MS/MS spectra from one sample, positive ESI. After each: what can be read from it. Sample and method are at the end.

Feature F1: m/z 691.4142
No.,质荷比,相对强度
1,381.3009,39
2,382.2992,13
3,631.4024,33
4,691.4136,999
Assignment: Ion formula probably C40H60NaO8+. Elutes at 3.7 min.

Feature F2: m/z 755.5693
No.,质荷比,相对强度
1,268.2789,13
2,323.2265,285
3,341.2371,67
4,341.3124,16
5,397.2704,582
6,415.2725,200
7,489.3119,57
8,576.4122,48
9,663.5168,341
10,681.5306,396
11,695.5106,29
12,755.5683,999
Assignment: Tentative formulas, best first: C42H80N2O7P+, score 0.09. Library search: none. Elutes at 3.8 min.

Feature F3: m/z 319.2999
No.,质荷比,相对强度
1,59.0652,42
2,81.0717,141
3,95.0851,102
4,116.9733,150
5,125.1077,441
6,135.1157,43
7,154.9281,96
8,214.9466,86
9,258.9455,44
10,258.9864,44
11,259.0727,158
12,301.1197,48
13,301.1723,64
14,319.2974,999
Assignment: Ion formula probably C22H39O+. A better scan would help confirm this. Elutes at 4.0 min.

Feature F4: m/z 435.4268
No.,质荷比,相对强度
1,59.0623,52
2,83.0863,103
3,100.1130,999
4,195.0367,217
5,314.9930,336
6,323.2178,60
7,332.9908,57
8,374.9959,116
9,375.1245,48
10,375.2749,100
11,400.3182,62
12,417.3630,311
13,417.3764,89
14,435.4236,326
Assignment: Low-mass fragments fit 100.1130 C6H14N+, 83.0863 C6H11+. Formula: undetermined. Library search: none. Elutes at 4.0 min.

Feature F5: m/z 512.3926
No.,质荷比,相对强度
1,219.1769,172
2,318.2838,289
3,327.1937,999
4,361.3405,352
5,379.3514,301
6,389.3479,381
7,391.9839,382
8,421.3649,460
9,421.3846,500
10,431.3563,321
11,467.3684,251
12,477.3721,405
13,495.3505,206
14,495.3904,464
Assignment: Ion formula C29H54NO6+; adduct and structure open. A better scan would help confirm this. Elutes at 4.0 min.

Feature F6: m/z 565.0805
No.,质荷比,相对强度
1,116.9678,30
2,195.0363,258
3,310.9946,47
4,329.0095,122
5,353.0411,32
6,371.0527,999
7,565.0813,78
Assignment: Tentative formulas, best first: C27H22N2O8PS+, score 0.14. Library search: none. Elutes at 4.0 min.

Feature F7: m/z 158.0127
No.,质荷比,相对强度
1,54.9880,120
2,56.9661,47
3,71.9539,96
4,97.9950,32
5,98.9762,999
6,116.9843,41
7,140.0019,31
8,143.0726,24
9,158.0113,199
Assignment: Reads as inorganic or metal-containing ion. Elutes at 4.0 min.

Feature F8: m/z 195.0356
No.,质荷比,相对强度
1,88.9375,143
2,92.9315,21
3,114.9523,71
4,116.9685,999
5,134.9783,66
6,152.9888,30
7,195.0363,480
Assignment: Reads as inorganic or metal-containing ion. Elutes at 4.0 min.

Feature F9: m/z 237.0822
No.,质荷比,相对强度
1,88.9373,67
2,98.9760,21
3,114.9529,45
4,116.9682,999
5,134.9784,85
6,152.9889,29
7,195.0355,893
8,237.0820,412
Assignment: Likely calcium adduct ion: CaC8H21O3S+. Elutes at 4.0 min.

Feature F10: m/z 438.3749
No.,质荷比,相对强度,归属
1,59.0651,72,
2,89.0591,187,
3,133.0861,243,
4,177.1146,81,
5,195.0433,75,
6,232.9876,72,
7,239.1509,999,C10H23O6+
8,378.0521,118,
9,403.2374,68,
10,403.3676,248,
11,421.2910,110,
12,421.3486,557,
13,421.3755,69,
14,438.3776,725,C23H52NO6+ (precursor)
Assignment: Ion formula probably C23H52NO6+. Likely class: Organooxygen compounds. A better scan would help confirm this. Elutes at 4.1 min.

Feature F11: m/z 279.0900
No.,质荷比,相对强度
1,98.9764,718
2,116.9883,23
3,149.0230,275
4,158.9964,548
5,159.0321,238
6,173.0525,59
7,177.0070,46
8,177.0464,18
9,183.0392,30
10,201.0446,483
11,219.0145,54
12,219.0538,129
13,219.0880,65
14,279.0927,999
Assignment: Reads as metal adduct ion. Elutes at 4.1 min.

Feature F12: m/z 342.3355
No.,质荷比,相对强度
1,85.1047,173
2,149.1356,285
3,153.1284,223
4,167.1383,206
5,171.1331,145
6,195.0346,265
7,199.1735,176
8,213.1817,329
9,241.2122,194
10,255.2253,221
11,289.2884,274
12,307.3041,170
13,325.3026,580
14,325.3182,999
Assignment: Ion formula probably C21H44NO2+. Elutes at 4.1 min.

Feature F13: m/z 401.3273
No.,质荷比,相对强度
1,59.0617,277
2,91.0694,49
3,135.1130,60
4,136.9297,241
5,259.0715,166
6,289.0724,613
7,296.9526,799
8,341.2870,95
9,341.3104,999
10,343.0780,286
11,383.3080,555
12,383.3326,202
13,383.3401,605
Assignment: Ion formula probably C23H45O5+. A better scan would help confirm this. Elutes at 4.1 min.

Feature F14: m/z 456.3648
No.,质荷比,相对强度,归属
1,127.0756,106,C7H11O2+
2,232.9898,256,
3,279.2277,240,
4,315.3049,183,C23H39+
5,333.3165,693,C23H41O+
6,343.3036,184,
7,351.3252,519,C23H43O2+
8,361.3131,179,C24H41O2+
9,395.3480,208,
10,415.2708,171,
11,421.3699,126,
12,439.3401,999,C26H47O5+
13,439.3760,367,
14,456.3621,419,
Assignment: Likely formula C26H46O5 ([M+NH4]+, ion C26H50NO5+). A better scan would help confirm this. Elutes at 4.1 min.
Candidates for C26H46O5 [M+NH4]+, with the chance of each: CCCCCCCCCCCCCCCCCC=C1CC(CO)(COC(C)=O)OC1=O, p=37%; something else, p=63%

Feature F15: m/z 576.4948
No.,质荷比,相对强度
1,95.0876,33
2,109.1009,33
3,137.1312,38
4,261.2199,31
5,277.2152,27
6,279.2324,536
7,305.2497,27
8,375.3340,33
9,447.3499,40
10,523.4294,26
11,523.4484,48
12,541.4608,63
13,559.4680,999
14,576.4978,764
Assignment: Likely formula C36H62O4 ([M+NH4]+, ion C36H66NO4+). Elutes at 4.2 min.

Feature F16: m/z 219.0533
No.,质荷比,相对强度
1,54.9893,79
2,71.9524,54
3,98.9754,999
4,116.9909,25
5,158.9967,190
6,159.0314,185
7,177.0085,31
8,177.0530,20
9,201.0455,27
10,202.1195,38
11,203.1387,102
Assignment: Reads as metal adduct ion. Elutes at 4.2 min.

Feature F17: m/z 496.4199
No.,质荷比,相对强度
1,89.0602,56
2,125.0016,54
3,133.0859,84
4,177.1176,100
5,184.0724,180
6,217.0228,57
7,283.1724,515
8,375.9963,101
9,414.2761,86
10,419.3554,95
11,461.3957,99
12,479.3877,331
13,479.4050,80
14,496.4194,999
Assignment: Low-mass fragments fit 89.0602 C4H9O2+. Formula: undetermined. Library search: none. Elutes at 4.2 min.

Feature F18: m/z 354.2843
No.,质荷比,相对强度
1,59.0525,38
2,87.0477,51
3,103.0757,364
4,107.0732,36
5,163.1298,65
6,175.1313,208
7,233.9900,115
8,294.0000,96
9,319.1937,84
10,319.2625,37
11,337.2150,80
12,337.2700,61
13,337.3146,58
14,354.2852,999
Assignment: Ion formula probably C17H40NO6+. A better scan would help confirm this. Elutes at 4.2 min.

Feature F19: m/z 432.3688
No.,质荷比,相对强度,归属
1,75.0446,95,C3H7O2+
2,116.9696,81,
3,131.0697,433,C6H11O3+
4,135.0780,73,
5,195.0360,232,
6,196.0352,145,
7,237.0823,131,
8,238.0874,192,
9,341.3047,999,C21H41O3+
10,397.3307,92,C24H45O4+
11,415.2331,132,
12,415.2682,143,
13,415.3418,747,C24H47O5+
14,432.3630,302,
Assignment: Ion formula probably C24H50NO5+. Elutes at 4.3 min.

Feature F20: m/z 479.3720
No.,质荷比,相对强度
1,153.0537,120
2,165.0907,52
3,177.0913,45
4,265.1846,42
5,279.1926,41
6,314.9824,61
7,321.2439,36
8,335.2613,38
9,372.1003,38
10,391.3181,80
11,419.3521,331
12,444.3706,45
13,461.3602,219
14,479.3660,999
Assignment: Mass differences fit C2H4O2 to 419.3521. Formula: undetermined. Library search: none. Elutes at 4.3 min.

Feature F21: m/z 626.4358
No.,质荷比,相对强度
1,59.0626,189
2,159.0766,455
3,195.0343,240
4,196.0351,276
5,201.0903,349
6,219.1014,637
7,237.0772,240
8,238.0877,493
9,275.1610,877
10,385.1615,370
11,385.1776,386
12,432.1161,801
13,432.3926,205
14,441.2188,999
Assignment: Ion formula probably C38H60NO6+. A better scan would help confirm this. Elutes at 4.4 min.

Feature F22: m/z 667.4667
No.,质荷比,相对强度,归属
1,59.0632,207,
2,195.0343,633,
3,237.0768,103,C12H13O5+
4,279.0894,372,C17H13NO3+•
5,389.0621,99,
6,389.0852,99,
7,431.3967,231,
8,473.0982,109,
9,582.4538,81,C37H60NO4+
10,582.4677,376,C38H62O4+•
11,604.4397,82,C39H58NO4+
12,604.4623,123,
13,605.4377,123,
14,667.4763,999,C40H63N2O6+ (precursor)
Assignment: Ion formula probably C40H63N2O6+. Another ion of the same compound would help confirm this. Elutes at 4.4 min.

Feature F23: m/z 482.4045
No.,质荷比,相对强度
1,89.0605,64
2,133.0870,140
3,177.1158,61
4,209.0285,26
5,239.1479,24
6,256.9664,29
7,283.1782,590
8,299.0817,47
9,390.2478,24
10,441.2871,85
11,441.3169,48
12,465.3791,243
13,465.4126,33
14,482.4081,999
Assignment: Ion formula C25H56NO7+; adduct and structure open. A better scan would help confirm this. Elutes at 4.4 min.

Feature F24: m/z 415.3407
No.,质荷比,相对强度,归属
1,95.0889,21,
2,119.0876,22,
3,221.0906,65,
4,232.9870,25,
5,256.9649,24,
6,292.9987,26,
7,295.0005,44,
8,303.0913,51,
9,311.0086,26,
10,341.3037,999,C21H41O3+
11,397.3096,43,
12,397.3328,26,
13,398.2516,28,
14,398.3350,30,
Assignment: Likely formula C24H46O5 ([M+H]+, ion C24H47O5+). A better scan would help confirm this. Elutes at 4.4 min.

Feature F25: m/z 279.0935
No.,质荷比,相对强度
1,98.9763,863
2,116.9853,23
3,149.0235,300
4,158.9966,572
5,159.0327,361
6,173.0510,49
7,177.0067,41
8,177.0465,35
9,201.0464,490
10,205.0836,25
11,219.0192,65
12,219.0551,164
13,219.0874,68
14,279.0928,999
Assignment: Ion formula C18H16OP+; adduct and structure open. Much of the strong signal is not assigned to this ion. Elutes at 4.5 min.

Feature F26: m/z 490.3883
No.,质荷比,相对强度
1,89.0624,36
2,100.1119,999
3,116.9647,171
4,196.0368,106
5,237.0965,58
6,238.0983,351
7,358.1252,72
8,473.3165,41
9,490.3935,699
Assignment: Low-mass fragments fit 100.1119 C6H14N+. Tentative formulas, best first: C27H56NO4S+, score 0.10. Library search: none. Elutes at 4.5 min.

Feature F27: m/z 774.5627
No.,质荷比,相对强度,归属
1,184.0730,327,C5H15NO4P+
2,756.5528,947,C42H79NO8P+
3,774.5599,999,C42H81NO9P+ (precursor)
Assignment: A weak lead: PS O-36:2, C42H80NO9P, [M+H]+. Elutes at 4.5 min.

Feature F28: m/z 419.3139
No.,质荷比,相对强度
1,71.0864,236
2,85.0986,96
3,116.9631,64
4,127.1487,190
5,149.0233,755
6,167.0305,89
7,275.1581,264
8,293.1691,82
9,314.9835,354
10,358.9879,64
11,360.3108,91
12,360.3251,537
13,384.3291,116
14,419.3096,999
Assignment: Low-mass fragments fit 127.1487 C9H19+, 71.0864 C5H11+. Formula: undetermined. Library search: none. Elutes at 4.6 min.

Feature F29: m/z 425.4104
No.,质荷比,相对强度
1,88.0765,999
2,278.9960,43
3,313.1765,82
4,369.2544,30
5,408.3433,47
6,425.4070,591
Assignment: Low-mass fragments fit 88.0765 C4H10NO+. Tentative formulas, best first: C26H53N2O2+, score 0.18. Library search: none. Elutes at 4.6 min.

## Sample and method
Species: Homo sapiens
Study design: Fasted plasma from bipolar disorder patients and healthy controls was profiled by lipidomics after a 7-day diet journaling period. The aim is to find differences in lipid concentrations between bipolar and control subjects while correcting for diet, age, gender and medication.
Sample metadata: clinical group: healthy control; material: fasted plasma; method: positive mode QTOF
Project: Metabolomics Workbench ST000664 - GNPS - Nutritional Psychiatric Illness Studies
